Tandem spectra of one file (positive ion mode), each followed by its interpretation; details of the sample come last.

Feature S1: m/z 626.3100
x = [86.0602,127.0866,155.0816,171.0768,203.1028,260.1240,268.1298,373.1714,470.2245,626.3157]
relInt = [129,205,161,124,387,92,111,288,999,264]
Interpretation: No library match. Formula: undetermined. Small ions: 171.0768 C7H11N2O3+, 155.0816 C7H11N2O2+, 127.0866 C6H11N2O+, 86.0602 C4H8NO+. Elutes at 0.9 min.

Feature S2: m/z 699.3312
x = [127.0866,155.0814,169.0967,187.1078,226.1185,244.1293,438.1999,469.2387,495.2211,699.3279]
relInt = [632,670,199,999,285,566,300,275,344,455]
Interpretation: Ion formula probably C29H47N8O12+. This ion alone may not settle the call. Elutes at 1.0 min.
Annotated peaks: m/z 127.0866 C6H11N2O+; m/z 155.0814 C7H11N2O2+; m/z 169.0967 C8H13N2O2+; m/z 187.1078 C8H15N2O3+; m/z 226.1185 C10H16N3O3+; m/z 244.1293 C10H18N3O4+; m/z 699.3279 precursor

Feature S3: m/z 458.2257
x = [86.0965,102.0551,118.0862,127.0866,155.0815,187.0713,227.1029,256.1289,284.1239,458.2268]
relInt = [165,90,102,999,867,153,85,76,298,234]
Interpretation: Likely formula C19H31N5O8 ([M+H]+, ion C19H32N5O8+). A better scan would help confirm this. Elutes at 1.1 min.
Annotated peaks: m/z 86.0965 C5H12N+; m/z 102.0551 C4H8NO2+; m/z 118.0862 C5H12NO2+; m/z 127.0866 C6H11N2O+; m/z 155.0815 C7H11N2O2+; m/z 187.0713 C7H11N2O4+; m/z 227.1029 C10H15N2O4+; m/z 256.1289 C11H18N3O4+; m/z 284.1239 C12H18N3O5+; m/z 458.2268 precursor
Possible structures for C19H31N5O8 [M+H]+ (probability): CC(C)C(NC(=O)CNC(=O)C(CCC(=O)O)NC(=O)C1CCCN1C(=O)CN)C(=O)O (in silico): 0.12; none of these: 0.88

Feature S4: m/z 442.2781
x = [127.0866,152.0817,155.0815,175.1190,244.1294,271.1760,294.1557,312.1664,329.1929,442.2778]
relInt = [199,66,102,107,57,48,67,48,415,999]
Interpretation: Ion formula probably C19H36N7O5+. Elutes at 1.1 min.
Annotated peaks: m/z 127.0866 C6H11N2O+; m/z 152.0817 C7H10N3O+; m/z 155.0815 C7H11N2O2+; m/z 175.1190 C6H15N4O2+; m/z 244.1294 C10H18N3O4+; m/z 271.1760 C12H23N4O3+; m/z 294.1557 C13H20N5O3+; m/z 312.1664 C13H22N5O4+; m/z 329.1929 C13H25N6O4+; m/z 442.2778 precursor

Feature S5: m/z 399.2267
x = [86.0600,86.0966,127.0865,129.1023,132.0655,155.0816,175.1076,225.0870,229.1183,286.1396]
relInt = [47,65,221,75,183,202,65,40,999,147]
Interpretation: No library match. Ranked ion formulas (unconfirmed): C23H31N2O4+ 0.17. Small ions: 155.0816 C7H11N2O2+, 132.0655 C5H10NO3+, 129.1023 C6H13N2O+, 127.0865 C6H11N2O+, 86.0966 C5H12N+. Elutes at 1.2 min.

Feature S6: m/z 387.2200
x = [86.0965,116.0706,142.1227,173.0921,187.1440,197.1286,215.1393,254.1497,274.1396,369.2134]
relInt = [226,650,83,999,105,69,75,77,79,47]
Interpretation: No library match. Formula: undetermined. Small ions: 173.0921 C7H13N2O3+, 142.1227 C8H16NO+, 116.0706 C5H10NO2+, 86.0965 C5H12N+. Commonly read as 86.0965 (leucine or isoleucine immonium), though other structures fit. Elutes at 1.4 min.

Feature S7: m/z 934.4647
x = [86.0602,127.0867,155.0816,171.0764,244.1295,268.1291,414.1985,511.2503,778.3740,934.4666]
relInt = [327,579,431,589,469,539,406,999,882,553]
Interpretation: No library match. Formula: undetermined. Small ions: 171.0764 C7H11N2O3+, 155.0816 C7H11N2O2+, 127.0867 C6H11N2O+, 86.0602 C4H8NO+. Elutes at 1.7 min.

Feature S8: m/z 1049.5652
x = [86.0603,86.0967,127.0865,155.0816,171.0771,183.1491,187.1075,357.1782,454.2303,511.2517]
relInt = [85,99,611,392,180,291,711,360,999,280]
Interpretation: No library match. Formula: undetermined. Small ions: 171.0771 C7H11N2O3+, 155.0816 C7H11N2O2+, 127.0865 C6H11N2O+, 86.0967 C5H12N+, 86.0603 C4H8NO+. Elutes at 2.4 min.

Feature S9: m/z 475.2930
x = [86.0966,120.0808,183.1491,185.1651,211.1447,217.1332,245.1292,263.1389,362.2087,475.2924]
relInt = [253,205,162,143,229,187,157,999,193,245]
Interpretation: Ion formula probably C25H39N4O5+. Elutes at 2.8 min.
Annotated peaks: m/z 86.0966 C5H12N+; m/z 120.0808 C8H10N+; m/z 183.1491 C10H19N2O+; m/z 185.1651 C10H21N2O+; m/z 211.1447 C11H19N2O2+; m/z 217.1332 C13H17N2O+; m/z 245.1292 C14H17N2O2+; m/z 263.1389 C14H19N2O3+; m/z 362.2087 C19H28N3O4+; m/z 475.2924 precursor

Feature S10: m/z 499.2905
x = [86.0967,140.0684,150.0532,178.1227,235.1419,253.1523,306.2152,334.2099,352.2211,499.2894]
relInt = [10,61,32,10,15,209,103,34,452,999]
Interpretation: Ion formula probably C25H40N4NaO5+. This ion alone may not settle the call. Elutes at 2.8 min.
Annotated peaks: m/z 140.0684 C5H11NNaO2+; m/z 150.0532 C6H9NNaO2+; m/z 253.1523 C11H22N2NaO3+; m/z 306.2152 C15H29N3NaO2+; m/z 334.2099 C16H29N3NaO3+; m/z 352.2211 C16H31N3NaO4+; m/z 499.2894 precursor

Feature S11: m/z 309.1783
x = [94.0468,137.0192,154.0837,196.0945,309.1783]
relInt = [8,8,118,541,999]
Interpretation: Ion formula probably C14H26N2NaO4+. Elutes at 2.9 min.
Annotated peaks: m/z 154.0837 C6H13NNaO2+; m/z 196.0945 C8H15NNaO3+; m/z 309.1783 precursor

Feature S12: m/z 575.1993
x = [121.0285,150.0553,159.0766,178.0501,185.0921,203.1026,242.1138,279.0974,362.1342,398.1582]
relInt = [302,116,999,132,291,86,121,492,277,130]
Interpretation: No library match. Ranked ion formulas (unconfirmed): C29H32N2NaO9+ 0.23; C26H31N4O11+ 0.19. Small ions: 159.0766 C6H11N2O3+. Elutes at 3.3 min.

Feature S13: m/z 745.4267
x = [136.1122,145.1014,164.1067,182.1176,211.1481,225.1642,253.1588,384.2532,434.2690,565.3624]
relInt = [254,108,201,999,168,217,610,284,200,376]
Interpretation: [M+H]+ of C40H60N2O11; a weak lead is CC(C=CC=CCCCNC(=O)C(CC(C)C)OC1OC(CO)C(O)C(O)C1O)=CC=CC=C(C)C(O)CC(=O)NC(C)=CC=CC=CC(C)C(=O)O or something close to it. Elutes at 4.2 min.
Annotated peaks: m/z 136.1122 C9H14N+; m/z 145.1014 C11H13+; m/z 164.1067 C10H14NO+; m/z 182.1176 C10H16NO2+; m/z 211.1481 C16H19+; m/z 225.1642 C17H21+; m/z 253.1588 C18H21O+; m/z 384.2532 C24H34NO3+; m/z 434.2690 C28H36NO3+; m/z 565.3624 C34H49N2O5+

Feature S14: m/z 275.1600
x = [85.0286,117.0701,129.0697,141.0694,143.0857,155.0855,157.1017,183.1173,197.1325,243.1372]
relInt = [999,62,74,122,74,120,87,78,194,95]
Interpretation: Ion formula probably C12H23N2O5+. Elutes at 5.0 min.
Annotated peaks: m/z 85.0286 C4H5O2+; m/z 117.0701 C9H9+; m/z 129.0697 C10H9+; m/z 141.0694 C11H9+; m/z 143.0857 C11H11+

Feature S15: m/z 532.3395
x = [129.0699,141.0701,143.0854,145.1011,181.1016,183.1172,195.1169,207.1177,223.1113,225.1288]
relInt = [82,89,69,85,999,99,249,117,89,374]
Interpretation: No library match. Formula: undetermined. Small ions: 145.1011 C11H13+, 143.0854 C11H11+, 141.0701 C11H9+, 129.0699 C10H9+. Elutes at 5.7 min.

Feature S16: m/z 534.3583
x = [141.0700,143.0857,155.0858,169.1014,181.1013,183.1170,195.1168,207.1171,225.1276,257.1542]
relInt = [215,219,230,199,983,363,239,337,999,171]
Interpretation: Ion formula probably C34H48NO4+. Elutes at 5.8 min.
Annotated peaks: m/z 141.0700 C11H9+; m/z 143.0857 C11H11+; m/z 155.0858 C12H11+; m/z 169.1014 C13H13+; m/z 181.1013 C14H13+; m/z 183.1170 C14H15+; m/z 195.1168 C15H15+; m/z 207.1171 C16H15+; m/z 225.1276 C16H17O+; m/z 257.1542 C17H21O2+

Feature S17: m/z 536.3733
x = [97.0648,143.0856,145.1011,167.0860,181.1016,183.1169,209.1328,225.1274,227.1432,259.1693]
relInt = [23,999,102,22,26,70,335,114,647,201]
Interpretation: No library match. Ranked ion formulas (unconfirmed): C34H50NO4+ 0.90; C27H55NO7P+ 0.09. Assuming C34H50NO4+: fragments: 259.1693 C17H23O2+, 227.1432 C16H19O+, 225.1274 C16H17O+, 209.1328 C16H17+, 183.1169 C14H15+, 145.1011 C11H13+, 143.0856 C11H11+. Elutes at 5.8 min.

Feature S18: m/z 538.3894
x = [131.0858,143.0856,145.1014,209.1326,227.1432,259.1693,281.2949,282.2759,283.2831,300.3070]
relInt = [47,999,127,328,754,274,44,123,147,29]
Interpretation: Ion formula probably C34H52NO4+. Elutes at 5.9 min.
Annotated peaks: m/z 131.0858 C10H11+; m/z 143.0856 C11H11+; m/z 145.1014 C11H13+; m/z 209.1326 C16H17+; m/z 227.1432 C16H19O+; m/z 259.1693 C17H23O2+

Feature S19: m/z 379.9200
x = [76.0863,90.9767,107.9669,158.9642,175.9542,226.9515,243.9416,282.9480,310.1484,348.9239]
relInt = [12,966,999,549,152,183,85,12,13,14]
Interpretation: Reads as inorganic or metal-containing ion. Elutes at 7.7 min.

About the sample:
Organism or sample type: Pseudomonas sp. 1606 and Bacillus
Instrument: Q Exactive
Preparation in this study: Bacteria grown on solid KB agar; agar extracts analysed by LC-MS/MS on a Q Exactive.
Sample metadata: time: 48 h; strain: FZB42
Project: Pseud Bac interaction
Tags: Bacterial interactions
